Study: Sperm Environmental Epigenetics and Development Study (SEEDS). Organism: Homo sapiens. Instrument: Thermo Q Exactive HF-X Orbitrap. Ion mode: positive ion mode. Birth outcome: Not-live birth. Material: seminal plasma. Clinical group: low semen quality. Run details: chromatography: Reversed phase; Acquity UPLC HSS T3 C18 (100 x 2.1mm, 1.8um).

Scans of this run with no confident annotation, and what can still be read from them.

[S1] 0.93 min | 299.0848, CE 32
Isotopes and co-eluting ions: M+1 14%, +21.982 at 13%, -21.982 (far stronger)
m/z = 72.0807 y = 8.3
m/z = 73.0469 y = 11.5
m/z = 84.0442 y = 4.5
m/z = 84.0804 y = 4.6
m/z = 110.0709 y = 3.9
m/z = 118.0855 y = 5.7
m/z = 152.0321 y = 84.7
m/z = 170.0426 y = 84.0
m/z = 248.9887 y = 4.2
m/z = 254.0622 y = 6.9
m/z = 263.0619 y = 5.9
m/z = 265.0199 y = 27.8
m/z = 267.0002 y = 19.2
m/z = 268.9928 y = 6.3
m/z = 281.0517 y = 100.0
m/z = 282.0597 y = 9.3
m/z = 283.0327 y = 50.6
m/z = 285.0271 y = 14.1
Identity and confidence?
Mass differences fit C5H7NO3 to 170.0426. Tentatively .gamma.-Glutamyl-L-glutamic Acid, NC(CCC(=O)NC(CCC(=O)O)C(=O)O)C(=O)O (C10H16N2O7, [M+Na]+). Likely class: Carboxylic acids and derivatives. Confidence 0.56.
Possible structures for C10H16N2O7 [M+Na]+ (probability): .gamma.-Glutamyl-L-glutamic Acid, NC(CCC(=O)NC(CCC(=O)O)C(=O)O)C(=O)O, p=0.56; CC(=O)NC(CO)C(=O)NC(CCC(=O)O)C(=O)O (in silico), p=0.05; Glu-glu, NC(CCC(=O)O)C(=O)NC(CCC(=O)O)C(=O)O, p=0.05; not listed, p=0.34

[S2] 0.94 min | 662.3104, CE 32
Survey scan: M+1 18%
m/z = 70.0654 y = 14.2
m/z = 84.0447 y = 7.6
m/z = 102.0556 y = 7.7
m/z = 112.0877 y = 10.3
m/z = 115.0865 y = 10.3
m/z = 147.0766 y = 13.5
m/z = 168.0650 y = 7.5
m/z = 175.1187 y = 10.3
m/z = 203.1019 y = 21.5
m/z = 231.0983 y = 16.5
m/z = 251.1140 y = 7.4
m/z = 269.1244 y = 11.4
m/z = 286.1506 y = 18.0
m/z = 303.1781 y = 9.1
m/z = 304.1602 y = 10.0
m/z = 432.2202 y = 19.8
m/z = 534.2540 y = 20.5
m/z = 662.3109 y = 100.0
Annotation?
Low-mass fragments fit 147.0766 C5H11N2O3+, 115.0865 C5H11N2O+, 70.0654 C4H8N+. Commonly read as 70.0654 (proline immonium), though other structures fit. Formula: undetermined. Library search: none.

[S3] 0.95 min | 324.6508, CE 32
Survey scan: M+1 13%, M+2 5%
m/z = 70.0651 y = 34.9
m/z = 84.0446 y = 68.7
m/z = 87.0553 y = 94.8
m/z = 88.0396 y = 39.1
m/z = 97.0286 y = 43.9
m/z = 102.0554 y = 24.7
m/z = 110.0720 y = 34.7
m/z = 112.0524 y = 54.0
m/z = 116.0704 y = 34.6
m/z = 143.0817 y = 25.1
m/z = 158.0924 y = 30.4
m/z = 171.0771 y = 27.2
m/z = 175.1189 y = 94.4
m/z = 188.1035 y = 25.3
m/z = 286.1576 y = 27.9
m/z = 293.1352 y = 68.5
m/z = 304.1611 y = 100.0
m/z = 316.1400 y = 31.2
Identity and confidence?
Low-mass fragments fit 97.0286 C5H5O2+, 87.0553 C3H7N2O+, 84.0446 C4H6NO+. Commonly read as 84.0446 (glutamate or glutamine fragment), though other structures fit. Formula: undetermined. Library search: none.

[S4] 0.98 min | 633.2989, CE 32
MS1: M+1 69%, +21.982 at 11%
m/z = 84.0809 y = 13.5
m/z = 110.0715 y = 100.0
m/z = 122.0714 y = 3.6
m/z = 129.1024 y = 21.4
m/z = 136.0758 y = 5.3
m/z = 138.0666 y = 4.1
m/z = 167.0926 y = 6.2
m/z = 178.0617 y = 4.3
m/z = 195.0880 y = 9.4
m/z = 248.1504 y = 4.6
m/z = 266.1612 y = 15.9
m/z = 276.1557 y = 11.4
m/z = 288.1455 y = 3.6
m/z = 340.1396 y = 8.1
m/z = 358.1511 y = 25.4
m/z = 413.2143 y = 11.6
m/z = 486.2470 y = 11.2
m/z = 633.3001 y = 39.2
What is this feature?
Low-mass fragments fit 129.1024 C6H13N2O+, 110.0715 C5H8N3+, 84.0809 C5H10N+. Commonly read as 110.0715 (histidine immonium), though other structures fit. Formula: undetermined. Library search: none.

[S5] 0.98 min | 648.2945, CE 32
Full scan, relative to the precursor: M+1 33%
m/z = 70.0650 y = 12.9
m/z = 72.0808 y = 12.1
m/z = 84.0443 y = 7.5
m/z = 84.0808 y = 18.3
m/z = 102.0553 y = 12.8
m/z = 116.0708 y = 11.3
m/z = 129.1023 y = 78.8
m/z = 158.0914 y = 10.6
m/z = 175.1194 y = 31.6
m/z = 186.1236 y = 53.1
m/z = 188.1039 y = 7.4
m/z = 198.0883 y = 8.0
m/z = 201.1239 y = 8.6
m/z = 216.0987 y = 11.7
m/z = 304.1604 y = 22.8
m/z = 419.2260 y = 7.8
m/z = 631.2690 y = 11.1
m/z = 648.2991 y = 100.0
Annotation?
Mass differences fit NH3 to 631.2690. Ion C24H42N9O12+, likely [M+H]+ of C24H41N9O12; structure open. Likely class: Polypeptides. A better scan would help confirm this. Confidence 0.93.
Possible structures for C24H41N9O12 [M+H]+ (probability): CC(O)C(NC(=O)C(N)CC(N)=O)C(=O)NC(CCC(=O)O)C(=O)NC(CCC(=O)O)C(=O)NC(CCCNC(=N)N)C(=O)O (in silico), p=0.12; not listed, p=0.88

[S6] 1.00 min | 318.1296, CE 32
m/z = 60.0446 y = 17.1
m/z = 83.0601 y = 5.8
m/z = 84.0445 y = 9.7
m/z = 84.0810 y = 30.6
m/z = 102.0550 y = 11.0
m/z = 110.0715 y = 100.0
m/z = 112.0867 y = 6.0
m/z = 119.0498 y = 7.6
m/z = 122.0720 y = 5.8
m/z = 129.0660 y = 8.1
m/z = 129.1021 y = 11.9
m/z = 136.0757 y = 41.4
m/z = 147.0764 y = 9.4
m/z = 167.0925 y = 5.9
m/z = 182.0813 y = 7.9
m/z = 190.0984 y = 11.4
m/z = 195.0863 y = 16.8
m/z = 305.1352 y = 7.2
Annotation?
Fragment formulas: 136.0757 C8H10NO+, 110.0715 C5H8N3+. Ion formula probably C12H20N3O7+. Likely class: Carboxylic acids and derivatives. Confidence 0.82. The spectrum may be mixed.

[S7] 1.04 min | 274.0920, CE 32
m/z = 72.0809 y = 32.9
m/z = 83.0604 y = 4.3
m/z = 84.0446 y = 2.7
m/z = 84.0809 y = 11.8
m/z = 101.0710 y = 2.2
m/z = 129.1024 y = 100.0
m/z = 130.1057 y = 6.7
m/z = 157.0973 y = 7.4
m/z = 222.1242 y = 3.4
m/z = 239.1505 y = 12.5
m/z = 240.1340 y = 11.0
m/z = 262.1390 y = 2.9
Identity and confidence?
The ion is C11H16NO7+. A better scan would help confirm this. Some main peaks are unassigned, so the spectrum may be mixed. The spectrum may be mixed.

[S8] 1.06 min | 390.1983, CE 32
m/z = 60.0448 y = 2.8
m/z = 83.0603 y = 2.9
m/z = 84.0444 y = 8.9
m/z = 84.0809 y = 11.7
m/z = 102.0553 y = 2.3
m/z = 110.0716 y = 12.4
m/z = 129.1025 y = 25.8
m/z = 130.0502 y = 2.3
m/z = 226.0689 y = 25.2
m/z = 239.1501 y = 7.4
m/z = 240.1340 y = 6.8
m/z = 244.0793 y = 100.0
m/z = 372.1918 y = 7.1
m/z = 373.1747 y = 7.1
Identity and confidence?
Ion formula probably C15H28N5O7+. The spectrum may be mixed.

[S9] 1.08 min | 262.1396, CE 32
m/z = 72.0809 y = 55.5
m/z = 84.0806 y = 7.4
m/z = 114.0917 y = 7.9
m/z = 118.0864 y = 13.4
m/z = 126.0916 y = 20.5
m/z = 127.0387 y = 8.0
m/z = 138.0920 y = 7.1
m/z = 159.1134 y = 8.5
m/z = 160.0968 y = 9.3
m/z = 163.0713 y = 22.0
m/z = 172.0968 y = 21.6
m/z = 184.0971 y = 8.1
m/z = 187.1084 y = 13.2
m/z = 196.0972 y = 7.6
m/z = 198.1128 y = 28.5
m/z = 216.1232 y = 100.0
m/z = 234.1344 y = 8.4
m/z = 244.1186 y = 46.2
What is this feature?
Peaks explained: 163.0713 C5H11N2O4+, 72.0809 C4H10N+. Ion C10H20N3O5+, likely [M+H]+ of C10H19N3O5; structure open. The spectrum may be mixed.

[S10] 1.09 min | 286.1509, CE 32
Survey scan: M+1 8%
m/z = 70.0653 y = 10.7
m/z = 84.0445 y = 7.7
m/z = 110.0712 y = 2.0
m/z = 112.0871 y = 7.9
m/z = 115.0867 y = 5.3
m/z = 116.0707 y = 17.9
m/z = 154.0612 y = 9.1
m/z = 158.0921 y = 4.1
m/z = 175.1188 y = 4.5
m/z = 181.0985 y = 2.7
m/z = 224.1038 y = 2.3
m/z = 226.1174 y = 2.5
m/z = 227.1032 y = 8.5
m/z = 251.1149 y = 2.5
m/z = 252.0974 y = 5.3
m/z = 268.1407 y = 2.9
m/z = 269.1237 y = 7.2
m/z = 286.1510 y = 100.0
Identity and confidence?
Mass differences fit NH3 to 269.1237, H2O to 268.1407, H2O + NH3 to 251.1149. Peaks explained: 154.0612 C6H8N3O2+, 116.0707 C5H10NO2+, 70.0653 C4H8N+. Ion C11H20N5O4+, likely [M+H]+ of C11H19N5O4; structure open. Confidence 0.84.
Possible structures for C11H19N5O4 [M+H]+ (probability): NC(N)=NCCCC(NC(=O)C1CCC(=O)N1)C(=O)O, p=0.17; not listed, p=0.83

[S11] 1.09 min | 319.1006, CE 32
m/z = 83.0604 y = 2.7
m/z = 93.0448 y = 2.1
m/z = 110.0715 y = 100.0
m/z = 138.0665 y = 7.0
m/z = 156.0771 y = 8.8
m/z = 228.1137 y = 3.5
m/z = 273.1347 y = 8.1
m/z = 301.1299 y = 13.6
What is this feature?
Low-mass fragments fit 156.0771 C6H10N3O2+, 138.0665 C6H8N3O+, 110.0715 C5H8N3+. Commonly read as 110.0715 (histidine immonium), though other structures fit. Candidate ion formulas, none certain: C12H16N4NaO5+ (score 0.08, explains 70%). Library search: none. The spectrum may be mixed.

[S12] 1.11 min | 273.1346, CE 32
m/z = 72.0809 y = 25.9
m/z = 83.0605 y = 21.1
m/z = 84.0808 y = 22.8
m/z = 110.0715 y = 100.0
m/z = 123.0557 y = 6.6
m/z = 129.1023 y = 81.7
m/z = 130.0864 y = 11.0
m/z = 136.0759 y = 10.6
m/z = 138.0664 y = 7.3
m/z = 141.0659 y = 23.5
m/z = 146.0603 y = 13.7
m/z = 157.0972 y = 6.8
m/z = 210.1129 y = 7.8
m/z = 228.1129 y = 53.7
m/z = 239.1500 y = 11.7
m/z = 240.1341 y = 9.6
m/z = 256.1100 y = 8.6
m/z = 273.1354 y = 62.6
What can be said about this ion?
Mass differences fit CH3NO to 228.1129. Candidate ion formulas, none certain: C14H17N4O2+ (score 0.94, explains 80%). The first would be C14H16N4O2 as [M+H]+. Assuming C14H17N4O2+: fragment formulas: 129.1023 C6H13N2O+, 110.0715 C5H8N3+. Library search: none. The spectrum may be mixed.

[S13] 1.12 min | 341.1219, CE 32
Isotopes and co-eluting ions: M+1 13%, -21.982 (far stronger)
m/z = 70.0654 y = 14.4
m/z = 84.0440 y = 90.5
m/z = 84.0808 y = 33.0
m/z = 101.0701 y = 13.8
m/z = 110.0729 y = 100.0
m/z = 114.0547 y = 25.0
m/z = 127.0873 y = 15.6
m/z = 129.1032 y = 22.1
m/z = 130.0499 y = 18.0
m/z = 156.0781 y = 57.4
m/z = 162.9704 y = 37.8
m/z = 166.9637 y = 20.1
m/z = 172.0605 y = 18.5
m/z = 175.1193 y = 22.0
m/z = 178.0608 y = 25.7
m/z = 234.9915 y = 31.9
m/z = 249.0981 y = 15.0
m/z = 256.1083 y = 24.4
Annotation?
[M+Na]+ of C15H18N4O4; a weak lead is histidyltyrosine, NC(Cc1cnc[nH]1)C(=O)NC(Cc1ccc(O)cc1)C(=O)O or something close to it. This ion alone may not settle the call. Confidence 0.51.

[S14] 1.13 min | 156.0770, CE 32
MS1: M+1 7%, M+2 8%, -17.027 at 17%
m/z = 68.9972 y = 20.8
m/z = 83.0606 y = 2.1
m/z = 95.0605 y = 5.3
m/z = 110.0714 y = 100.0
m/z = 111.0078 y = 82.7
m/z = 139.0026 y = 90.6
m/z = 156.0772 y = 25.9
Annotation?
Mass differences fit CH2O2 to 110.0714. The ion is C6H10N3O2+. Possibly formed in the source.

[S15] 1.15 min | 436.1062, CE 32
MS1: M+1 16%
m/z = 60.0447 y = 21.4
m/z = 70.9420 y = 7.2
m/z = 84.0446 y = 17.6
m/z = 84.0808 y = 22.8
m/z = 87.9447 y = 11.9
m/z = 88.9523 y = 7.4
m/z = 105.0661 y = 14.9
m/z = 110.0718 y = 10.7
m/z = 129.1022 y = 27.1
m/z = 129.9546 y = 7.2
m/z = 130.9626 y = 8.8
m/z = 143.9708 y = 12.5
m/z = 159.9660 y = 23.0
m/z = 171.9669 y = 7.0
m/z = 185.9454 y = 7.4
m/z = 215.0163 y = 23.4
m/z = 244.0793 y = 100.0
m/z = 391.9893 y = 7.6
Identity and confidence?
Low-mass fragments fit 129.1022 C6H13N2O+, 84.0808 C5H10N+, 60.0447 C2H6NO+. Commonly read as 84.0808 (lysine or pipecolate immonium), though other structures fit. Formula: undetermined. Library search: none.

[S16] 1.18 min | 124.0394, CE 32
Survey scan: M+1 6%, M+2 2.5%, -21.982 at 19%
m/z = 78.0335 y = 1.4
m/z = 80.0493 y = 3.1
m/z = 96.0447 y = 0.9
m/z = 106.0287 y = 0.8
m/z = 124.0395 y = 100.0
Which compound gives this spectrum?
Mass differences fit H2O to 106.0287, CO to 96.0447, CO2 to 80.0493, CH2O2 to 78.0335. [M+H]+ of C6H5NO2, probably nicotinic acid, O=C(O)c1cccnc1. Likely class: Pyridines and derivatives. Confidence 0.88.
Possible structures for C6H5NO2 [M+H]+ (probability): nicotinic acid, O=C(O)c1cccnc1, p=0.88; not listed, p=0.12

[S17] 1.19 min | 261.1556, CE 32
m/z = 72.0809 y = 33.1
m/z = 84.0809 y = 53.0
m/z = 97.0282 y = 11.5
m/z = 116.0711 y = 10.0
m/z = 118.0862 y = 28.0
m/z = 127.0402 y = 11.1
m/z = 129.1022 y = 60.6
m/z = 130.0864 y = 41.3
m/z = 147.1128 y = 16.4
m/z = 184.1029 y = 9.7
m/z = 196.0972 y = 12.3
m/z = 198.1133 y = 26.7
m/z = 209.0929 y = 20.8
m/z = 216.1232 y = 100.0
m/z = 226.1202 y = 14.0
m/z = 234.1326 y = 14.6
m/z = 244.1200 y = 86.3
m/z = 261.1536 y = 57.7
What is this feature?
Low-mass fragments fit 130.0864 C6H12NO2+, 129.1022 C6H13N2O+, 84.0809 C5H10N+. Commonly read as 84.0809 (lysine or pipecolate immonium), though other structures fit. Formula: undetermined. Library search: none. The spectrum may be mixed.

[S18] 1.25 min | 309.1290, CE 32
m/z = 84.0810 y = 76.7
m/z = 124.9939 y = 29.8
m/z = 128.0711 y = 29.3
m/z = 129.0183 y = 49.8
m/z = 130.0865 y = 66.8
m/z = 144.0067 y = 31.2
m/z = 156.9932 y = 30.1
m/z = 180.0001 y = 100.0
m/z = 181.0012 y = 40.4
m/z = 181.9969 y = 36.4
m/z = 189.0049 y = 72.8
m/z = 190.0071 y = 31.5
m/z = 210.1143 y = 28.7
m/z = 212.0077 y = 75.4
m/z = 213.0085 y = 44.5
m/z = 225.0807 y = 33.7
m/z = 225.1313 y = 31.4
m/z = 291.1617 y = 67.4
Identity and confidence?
Ion formula probably C11H21N2O8+. A better scan would help confirm this. Some main peaks are unassigned, so the spectrum may be mixed. The spectrum may be mixed.

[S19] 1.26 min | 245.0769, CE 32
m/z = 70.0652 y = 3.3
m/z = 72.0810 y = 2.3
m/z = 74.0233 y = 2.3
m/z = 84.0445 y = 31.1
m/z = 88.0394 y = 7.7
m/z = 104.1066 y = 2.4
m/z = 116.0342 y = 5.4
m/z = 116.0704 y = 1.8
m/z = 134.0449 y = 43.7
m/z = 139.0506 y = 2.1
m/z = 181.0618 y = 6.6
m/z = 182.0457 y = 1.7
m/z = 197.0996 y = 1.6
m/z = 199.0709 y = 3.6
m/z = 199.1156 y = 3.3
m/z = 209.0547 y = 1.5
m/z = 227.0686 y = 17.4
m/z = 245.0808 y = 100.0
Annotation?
Low-mass fragments fit 116.0342 C4H6NO3+, 88.0394 C3H6NO2+, 84.0445 C4H6NO+. Commonly read as 84.0445 (glutamate or glutamine fragment), though other structures fit. Formula: undetermined. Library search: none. The spectrum may be mixed.

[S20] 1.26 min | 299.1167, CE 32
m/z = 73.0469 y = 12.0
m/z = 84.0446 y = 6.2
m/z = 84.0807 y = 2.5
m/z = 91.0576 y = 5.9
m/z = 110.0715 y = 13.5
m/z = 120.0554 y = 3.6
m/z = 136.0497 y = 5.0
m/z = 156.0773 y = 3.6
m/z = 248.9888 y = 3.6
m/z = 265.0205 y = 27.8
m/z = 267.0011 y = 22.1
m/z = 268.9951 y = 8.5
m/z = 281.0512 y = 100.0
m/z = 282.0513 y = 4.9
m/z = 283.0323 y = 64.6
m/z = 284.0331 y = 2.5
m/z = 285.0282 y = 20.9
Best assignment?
Low-mass fragments fit 110.0715 C5H8N3+, 84.0446 C4H6NO+. Formula: undetermined. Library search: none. The spectrum may be mixed.

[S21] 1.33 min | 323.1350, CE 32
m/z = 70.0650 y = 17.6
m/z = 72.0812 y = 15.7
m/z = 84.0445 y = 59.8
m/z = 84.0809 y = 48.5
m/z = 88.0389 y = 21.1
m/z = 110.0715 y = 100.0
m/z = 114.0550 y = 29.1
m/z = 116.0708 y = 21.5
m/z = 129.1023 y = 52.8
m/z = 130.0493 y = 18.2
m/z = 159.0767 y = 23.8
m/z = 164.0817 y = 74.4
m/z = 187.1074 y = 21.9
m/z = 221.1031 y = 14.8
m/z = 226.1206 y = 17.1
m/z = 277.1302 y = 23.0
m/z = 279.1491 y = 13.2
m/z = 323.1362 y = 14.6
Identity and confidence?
Main product ions: 164.0817 C8H10N3O+, 129.1023 C6H13N2O+, 110.0715 C5H8N3+, 84.0445 C4H6NO+. Ion formula probably C14H19N4O5+. Confidence 0.81. The spectrum may be mixed.

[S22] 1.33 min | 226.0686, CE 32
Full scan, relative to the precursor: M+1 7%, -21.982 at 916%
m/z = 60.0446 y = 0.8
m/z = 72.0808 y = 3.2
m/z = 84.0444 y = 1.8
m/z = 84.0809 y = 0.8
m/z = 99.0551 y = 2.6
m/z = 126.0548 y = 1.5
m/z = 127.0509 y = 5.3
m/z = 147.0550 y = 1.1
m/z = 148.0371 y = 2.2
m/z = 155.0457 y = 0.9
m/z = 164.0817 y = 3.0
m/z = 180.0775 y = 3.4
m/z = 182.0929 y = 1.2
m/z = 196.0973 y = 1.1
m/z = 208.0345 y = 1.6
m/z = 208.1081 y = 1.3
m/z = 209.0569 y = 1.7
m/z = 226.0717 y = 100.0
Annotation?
Low-mass fragments fit 126.0548 C6H8NO2+, 84.0444 C4H6NO+, 72.0808 C4H10N+. Commonly read as 84.0444 (glutamate or glutamine fragment), though other structures fit. Formula: undetermined. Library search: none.

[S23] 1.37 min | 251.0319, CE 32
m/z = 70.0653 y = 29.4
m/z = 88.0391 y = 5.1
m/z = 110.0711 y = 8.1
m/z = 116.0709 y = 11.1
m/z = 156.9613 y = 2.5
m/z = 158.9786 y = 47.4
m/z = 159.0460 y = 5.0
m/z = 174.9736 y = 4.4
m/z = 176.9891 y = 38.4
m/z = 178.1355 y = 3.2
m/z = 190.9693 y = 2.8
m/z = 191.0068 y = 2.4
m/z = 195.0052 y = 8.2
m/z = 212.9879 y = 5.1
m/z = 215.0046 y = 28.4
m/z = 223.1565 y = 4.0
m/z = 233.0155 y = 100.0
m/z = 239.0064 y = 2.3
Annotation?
Low-mass fragments fit 116.0709 C5H10NO2+, 88.0391 C3H6NO2+, 70.0653 C4H8N+. Commonly read as 70.0653 (proline immonium), though other structures fit. Formula: undetermined. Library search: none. The spectrum may be mixed.

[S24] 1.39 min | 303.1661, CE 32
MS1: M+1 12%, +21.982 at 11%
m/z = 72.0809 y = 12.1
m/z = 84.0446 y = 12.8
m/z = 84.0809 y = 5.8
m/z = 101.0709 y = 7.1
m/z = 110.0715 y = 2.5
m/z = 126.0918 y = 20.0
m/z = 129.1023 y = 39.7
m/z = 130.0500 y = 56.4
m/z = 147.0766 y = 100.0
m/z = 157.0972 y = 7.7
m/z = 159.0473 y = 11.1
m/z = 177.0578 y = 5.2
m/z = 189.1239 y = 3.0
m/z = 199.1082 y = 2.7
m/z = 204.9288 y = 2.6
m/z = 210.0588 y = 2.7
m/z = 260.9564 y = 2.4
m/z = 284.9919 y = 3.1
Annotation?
Peaks explained: 147.0766 C5H11N2O3+, 130.0500 C5H8NO3+, 129.1023 C6H13N2O+, 126.0918 C7H12NO+. [M+H]+ of C12H22N4O5; a weak lead is Gly-Val-Gln, CC(C)C(NC(=O)CN)C(=O)NC(CCC(N)=O)C(=O)O or something close to it. Confidence 0.50.
Possible structures for C12H22N4O5 [M+H]+ (probability): Gly-Val-Gln, CC(C)C(NC(=O)CN)C(=O)NC(CCC(N)=O)C(=O)O, p=0.41; not listed, p=0.59

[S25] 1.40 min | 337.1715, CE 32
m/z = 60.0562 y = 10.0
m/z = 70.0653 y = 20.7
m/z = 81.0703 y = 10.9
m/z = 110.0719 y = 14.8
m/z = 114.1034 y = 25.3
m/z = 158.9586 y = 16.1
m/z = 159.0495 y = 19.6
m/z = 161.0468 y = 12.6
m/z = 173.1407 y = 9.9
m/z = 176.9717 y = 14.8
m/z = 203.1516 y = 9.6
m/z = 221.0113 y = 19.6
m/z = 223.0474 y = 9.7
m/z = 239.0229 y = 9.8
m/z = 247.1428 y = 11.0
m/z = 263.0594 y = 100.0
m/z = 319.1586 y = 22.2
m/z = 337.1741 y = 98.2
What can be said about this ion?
The ion is C12H25N4O7+. A better scan would help confirm this. The spectrum may be mixed.
